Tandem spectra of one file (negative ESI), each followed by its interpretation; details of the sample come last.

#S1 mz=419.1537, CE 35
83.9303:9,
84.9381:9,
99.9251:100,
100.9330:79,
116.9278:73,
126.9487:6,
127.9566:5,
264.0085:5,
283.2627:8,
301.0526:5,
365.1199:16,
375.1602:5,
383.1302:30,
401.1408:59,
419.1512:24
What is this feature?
Neutral losses: H2O to 401.1408, 2 H2O to 383.1302, 3 H2O to 365.1199. Formula: undetermined. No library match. RT = 10.5 min

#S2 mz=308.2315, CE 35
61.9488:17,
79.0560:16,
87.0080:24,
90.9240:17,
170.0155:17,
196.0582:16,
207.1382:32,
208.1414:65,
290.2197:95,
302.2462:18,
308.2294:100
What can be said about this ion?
The ion is C19H31O3-. What was isolated is the M+1 isotope of that ion. RT = 10.5 min

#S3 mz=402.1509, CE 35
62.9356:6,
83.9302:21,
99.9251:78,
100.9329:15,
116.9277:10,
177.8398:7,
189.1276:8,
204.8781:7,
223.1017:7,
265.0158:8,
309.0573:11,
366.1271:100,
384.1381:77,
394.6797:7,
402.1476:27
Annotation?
Neutral losses: H2O to 384.1381, 2 H2O to 366.1271. Formula: undetermined. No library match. RT = 10.5 min

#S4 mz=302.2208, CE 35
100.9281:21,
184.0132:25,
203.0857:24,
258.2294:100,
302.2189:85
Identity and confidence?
The ion is C20H29O2-. What was isolated is the M+1 isotope of that ion. RT = 10.5 min

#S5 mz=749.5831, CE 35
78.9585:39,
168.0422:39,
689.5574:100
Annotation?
C40H82N2O8P-; most likely C39H81N2O6P as [M+HCOO]-. No structure assigned. (p = 0.92). RT = 10.6 min.
Peak assignments: 78.9585 O3P- | 168.0422 C4H11NO4P- | 689.5574 C38H78N2O6P- (C2H4O2 lost)

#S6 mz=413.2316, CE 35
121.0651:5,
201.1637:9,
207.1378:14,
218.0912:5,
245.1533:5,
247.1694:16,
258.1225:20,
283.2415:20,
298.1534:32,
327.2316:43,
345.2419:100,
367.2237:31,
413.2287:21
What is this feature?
Best ion formula, uncertain: C23H34NaO5-. Another ion of the same compound would help confirm this. (p = 0.85). RT = 10.7 min.
Peak assignments: 121.0651 C8H9O- | 201.1637 C15H21- | 207.1378 C13H19O2- | 245.1533 C16H21O2- | 247.1694 C16H23O2- | 258.1225 C14H19NaO3-• | 283.2415 C21H31- | 298.1534 C17H23NaO3-• | 327.2316 C22H31O2- (CH3NaO3 lost) | 345.2419 C22H33O3- (CHNaO2 lost) | 367.2237 C22H32NaO3- (CH2O2 lost) | 413.2287 C23H34NaO5- precursor

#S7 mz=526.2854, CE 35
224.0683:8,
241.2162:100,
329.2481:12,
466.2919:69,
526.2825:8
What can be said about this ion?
A weak lead: LPE 22:6, C27H44NO7P, [M-H]-. What was isolated is the M+2 isotope of that ion. (p = 0.59) The spectrum may be mixed. RT = 10.8 min

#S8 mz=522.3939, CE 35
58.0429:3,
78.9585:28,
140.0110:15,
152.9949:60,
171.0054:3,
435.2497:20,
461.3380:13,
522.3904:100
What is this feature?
A weak lead: LPE O-22:0, C27H58NO6P, [M-H]-. (p = 0.52). RT = 10.8 min.
Peak assignments: 78.9585 O3P- | 140.0110 C2H7NO4P- | 152.9949 C3H6O5P- | 171.0054 C3H8O6P- | 461.3380 C25H50O5P- (C2H7NO lost) | 522.3904 C27H57NO6P- precursor

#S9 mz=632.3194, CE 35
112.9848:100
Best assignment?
Best ion formula, uncertain: C28H52NNaO11P-. Another ion of the same compound would help confirm this. (p = 0.77). RT = 10.9 min.
Peak assignments: 112.9848 C2H2NaO4-

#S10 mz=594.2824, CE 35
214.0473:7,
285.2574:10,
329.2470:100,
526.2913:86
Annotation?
Best ion formula, uncertain: C28H46NNaO9P-. Another ion of the same compound would help confirm this. (p = 0.56). RT = 10.9 min.
Peak assignments: 285.2574 C21H33- | 329.2470 C22H33O2- | 526.2913 C27H45NO7P- (CHNaO2 lost)

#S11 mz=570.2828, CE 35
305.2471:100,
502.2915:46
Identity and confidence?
Best ion formula, uncertain: C28H45NO9P-. Another ion of the same compound would help confirm this. (p = 0.71) The spectrum may be mixed. RT = 11.0 min.
Peak assignments: 305.2471 C20H33O2-

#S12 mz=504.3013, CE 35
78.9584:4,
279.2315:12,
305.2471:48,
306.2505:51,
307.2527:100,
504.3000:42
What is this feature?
Best ion formula, uncertain: C25H45NO7P-. What was isolated is the M+2 isotope of that ion. RT = 11.0 min

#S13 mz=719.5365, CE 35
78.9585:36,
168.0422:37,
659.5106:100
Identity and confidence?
Likely the lipid SM 32:1;O2 (C37H75N2O6P, [M+HCOO]-). (p = 0.87). RT = 11.0 min.
Peak assignments: 78.9585 O3P- | 168.0422 C4H11NO4P- | 659.5106 C36H72N2O6P- (C2H4O2 lost)

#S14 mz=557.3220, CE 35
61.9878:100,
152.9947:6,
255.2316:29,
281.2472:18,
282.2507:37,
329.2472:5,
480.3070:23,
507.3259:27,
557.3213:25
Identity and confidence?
The ion is C26H52ClNO7P-. What was isolated is the M+1 isotope of that ion. (p = 0.95). RT = 11.1 min

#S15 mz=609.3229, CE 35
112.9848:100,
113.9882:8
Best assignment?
Ranked ion formulas (unconfirmed): C23H53N4O10S2- (score 0.12, explains 92%). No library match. RT = 11.1 min

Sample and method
Source: Homo sapiens
Instrument: Thermo Fusion Tribrid Orbitrap
Material: colon biopsy
Clinical group: ulcerative colitis
Treatment: before FMT-AID
Sample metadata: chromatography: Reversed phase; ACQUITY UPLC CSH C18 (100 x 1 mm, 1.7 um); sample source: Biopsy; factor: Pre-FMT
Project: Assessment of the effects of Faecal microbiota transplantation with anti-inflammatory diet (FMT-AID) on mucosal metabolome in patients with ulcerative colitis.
